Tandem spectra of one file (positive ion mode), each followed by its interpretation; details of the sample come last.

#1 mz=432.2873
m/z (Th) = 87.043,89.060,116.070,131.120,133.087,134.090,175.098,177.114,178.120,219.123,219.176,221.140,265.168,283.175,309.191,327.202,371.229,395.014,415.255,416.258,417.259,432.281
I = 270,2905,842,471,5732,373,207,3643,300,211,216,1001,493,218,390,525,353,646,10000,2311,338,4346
Low-mass fragments fit 116.070 C5H10NO2+, 89.060 C4H9O2+. Tentative formulas, best first: C22H43NO5P+, score 0.09. Retention time: 24 s.

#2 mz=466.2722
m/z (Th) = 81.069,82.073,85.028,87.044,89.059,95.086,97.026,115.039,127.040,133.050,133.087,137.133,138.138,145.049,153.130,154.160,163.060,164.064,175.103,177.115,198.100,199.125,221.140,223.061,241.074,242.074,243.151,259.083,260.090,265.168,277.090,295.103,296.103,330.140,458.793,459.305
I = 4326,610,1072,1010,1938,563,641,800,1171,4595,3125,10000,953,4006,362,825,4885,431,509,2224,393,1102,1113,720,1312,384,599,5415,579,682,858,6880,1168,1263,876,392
Low-mass fragments fit 154.160 C10H20N+, 137.133 C10H17+, 95.086 C7H11+, 89.059 C4H9O2+, 87.044 C4H7O2+. Retention time: 32 s.

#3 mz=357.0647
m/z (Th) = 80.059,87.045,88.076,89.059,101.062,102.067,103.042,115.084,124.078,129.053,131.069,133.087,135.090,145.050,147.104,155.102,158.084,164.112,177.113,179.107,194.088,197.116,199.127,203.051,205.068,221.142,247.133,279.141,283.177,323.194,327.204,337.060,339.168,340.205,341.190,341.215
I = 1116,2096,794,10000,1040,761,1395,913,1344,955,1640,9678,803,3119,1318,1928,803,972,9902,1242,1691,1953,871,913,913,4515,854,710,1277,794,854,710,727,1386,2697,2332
Low-mass fragments fit 89.059 C4H9O2+, 88.076 C4H10NO+, 87.045 C4H7O2+. Retention time: 22 s.

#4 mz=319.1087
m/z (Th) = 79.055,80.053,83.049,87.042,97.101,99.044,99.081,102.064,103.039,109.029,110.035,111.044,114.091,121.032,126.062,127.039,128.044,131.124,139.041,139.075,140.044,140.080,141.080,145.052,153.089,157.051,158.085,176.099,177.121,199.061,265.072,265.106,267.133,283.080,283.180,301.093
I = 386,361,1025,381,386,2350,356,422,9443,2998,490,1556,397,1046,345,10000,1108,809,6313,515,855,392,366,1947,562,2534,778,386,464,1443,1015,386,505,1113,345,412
Tentative composition C16H16FN2O4+. Retention time: 23 s.
Peak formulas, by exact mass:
- 83.049 = C5H7O+
- 99.044 = C5H7O2+
- 103.039 = C4H7O3+
- 139.041 = C4H8FO4+ (loss of C12H8N2)

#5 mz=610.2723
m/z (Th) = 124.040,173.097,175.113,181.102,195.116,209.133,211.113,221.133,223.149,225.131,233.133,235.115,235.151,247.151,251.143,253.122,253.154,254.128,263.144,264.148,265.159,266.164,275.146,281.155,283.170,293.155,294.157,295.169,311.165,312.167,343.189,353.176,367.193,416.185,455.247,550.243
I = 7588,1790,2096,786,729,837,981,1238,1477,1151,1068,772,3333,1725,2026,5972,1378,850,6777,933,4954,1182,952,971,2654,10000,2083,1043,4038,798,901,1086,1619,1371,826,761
Tentative formulas, best first: C26H44NO15+, score 0.29. Retention time: 144 s.

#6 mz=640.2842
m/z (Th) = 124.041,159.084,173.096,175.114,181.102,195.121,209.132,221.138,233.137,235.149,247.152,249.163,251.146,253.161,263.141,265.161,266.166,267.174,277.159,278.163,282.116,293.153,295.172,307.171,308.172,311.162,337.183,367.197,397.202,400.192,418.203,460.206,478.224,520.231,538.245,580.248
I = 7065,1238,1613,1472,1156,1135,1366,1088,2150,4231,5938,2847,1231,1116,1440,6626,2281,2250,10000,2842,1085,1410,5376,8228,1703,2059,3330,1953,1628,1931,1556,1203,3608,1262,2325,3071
Tentative composition C34H42NO11+. Retention time: 132 s.
Peak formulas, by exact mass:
- 124.041 = C6H6NO2+
- 173.096 = C12H13O+
- 181.102 = C14H13+
- 195.121 = C8H19O5+
- 209.132 = C16H17+
- 221.138 = C10H21O5+
- 233.137 = C11H21O5+
- 235.149 = C18H19+
- 247.152 = C12H23O5+
- 249.163 = C19H21+
- 251.146 = C11H23O6+
- 253.161 = C18H21O+
- 263.141 = C19H19O+
- 267.174 = C19H23O+
- 277.159 = C20H21O+
- 282.116 = C10H20NO8+
- 293.153 = C20H21O2+
- 295.172 = C13H27O7+
- 311.162 = C20H23O3+
- 337.183 = C15H29O8+
- 367.197 = C16H31O9+
- 460.206 = C28H30NO5+ (loss of C6H12O6)
- 478.224 = C28H32NO6+ (loss of C6H10O5)
- 520.231 = C30H34NO7+ (loss of C4H8O4)
- 538.245 = C30H36NO8+ (loss of C4H6O3)
- 580.248 = C32H38NO9+ (loss of C2H4O2)

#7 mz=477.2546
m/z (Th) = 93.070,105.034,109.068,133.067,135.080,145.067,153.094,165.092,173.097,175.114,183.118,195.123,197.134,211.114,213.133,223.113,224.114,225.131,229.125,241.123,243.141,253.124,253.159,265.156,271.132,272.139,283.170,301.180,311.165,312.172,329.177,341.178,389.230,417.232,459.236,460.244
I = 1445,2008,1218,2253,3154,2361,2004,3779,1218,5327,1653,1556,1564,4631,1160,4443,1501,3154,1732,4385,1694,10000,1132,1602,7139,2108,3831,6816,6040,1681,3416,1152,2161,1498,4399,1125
Mass differences fit C2H4O2 to 417.232. Low-mass fragments fit 93.070 C7H9+. Retention time: 83 s.

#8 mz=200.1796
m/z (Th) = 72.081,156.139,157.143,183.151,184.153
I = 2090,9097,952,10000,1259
Mass differences fit NH3 to 183.151. Retention time: 51 s.

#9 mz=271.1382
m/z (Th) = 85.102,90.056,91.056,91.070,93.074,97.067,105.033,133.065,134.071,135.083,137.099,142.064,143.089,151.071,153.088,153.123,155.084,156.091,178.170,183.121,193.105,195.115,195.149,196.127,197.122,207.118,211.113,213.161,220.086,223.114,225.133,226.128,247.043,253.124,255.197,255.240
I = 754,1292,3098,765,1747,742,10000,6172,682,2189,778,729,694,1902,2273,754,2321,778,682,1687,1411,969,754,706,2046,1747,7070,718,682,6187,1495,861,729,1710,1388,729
Mass differences fit CH2O2 to 225.133. Low-mass fragments fit 90.056 C3H8NO2+, 85.102 C6H13+. Retention time: 138 s.

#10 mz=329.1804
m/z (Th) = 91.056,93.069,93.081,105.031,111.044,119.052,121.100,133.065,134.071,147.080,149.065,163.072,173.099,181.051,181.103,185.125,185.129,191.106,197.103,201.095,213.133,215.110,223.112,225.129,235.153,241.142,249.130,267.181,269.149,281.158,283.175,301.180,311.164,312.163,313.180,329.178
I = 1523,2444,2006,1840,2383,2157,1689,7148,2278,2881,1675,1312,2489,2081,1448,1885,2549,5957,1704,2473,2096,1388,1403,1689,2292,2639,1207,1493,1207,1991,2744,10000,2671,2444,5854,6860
Mass differences fit CH2O2 to 283.175. Tentative formulas, best first: C17H29O4S+, score 0.13. Retention time: 134 s.

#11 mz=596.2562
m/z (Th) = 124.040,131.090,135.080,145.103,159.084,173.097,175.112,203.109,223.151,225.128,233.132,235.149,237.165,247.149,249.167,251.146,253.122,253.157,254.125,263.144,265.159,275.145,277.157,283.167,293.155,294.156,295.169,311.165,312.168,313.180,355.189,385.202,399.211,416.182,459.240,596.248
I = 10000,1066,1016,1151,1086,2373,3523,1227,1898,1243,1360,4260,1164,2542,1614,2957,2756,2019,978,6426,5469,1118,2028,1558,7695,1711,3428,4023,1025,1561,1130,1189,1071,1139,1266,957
Tentative formulas, best first: C25H42NO15+, score 0.40. Retention time: 114 s.

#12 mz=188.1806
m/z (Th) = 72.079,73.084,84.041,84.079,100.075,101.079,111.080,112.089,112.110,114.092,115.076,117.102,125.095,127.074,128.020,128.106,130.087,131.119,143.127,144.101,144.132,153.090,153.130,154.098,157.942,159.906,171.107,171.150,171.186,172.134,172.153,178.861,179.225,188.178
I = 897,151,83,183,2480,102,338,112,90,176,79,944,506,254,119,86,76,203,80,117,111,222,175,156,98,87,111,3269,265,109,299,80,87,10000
Unknown. Retention time: 32 s.

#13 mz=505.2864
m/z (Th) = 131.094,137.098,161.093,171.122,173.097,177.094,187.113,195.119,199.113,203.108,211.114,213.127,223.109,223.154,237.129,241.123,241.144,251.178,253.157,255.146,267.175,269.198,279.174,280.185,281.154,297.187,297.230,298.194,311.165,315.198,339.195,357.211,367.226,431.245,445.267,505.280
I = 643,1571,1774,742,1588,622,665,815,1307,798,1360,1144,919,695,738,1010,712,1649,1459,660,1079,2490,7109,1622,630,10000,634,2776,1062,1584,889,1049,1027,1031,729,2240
Tentative formulas, best first: C22H41N4O9+, score 0.17. Retention time: 138 s.

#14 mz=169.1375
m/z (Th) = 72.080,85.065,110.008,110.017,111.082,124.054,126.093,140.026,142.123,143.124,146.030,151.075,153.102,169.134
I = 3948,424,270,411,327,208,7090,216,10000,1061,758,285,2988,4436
Unassigned. Retention time: 32 s.

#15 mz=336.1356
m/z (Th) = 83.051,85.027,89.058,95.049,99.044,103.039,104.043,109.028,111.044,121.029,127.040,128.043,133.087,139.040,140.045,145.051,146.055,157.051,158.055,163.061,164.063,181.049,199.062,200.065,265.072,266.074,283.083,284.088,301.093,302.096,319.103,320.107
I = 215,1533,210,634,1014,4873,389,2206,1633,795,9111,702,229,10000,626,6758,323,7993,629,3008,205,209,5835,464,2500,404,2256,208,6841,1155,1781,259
Tentative formulas, best first: C19H18N3O3+, score 0.20. Retention time: 22 s.

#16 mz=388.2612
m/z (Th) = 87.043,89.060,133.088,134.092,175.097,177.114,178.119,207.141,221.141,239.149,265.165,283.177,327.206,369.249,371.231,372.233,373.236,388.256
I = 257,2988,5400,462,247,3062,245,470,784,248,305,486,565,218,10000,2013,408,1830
Low-mass fragments fit 89.060 C4H9O2+. Tentative formulas, best first: C20H39NO4P+, score 0.08. Retention time: 28 s.

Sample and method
Organism: Euphorbia myrsinites
MS platform: Maxis II q-TOF
Preparation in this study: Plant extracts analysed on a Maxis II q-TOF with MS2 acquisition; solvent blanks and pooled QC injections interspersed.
Material: stem
Project: Various plant parts
